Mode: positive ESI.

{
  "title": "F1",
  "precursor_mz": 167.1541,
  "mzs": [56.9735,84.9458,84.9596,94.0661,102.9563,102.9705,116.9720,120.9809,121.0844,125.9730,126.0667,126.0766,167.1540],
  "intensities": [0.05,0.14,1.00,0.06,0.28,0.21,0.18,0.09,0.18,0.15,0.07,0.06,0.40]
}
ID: Tentative composition C10H19N2+. This scan alone may not settle the call. Some main peaks are unassigned, so the spectrum may be mixed. Observed at 1.0 min.

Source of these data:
Sample origin: Mus musculus
Acquired on: Q Exactive
Extract: 70% methanol
Material: gallbladder
Data set: BAAT knockout mouse metabolome
MassIVE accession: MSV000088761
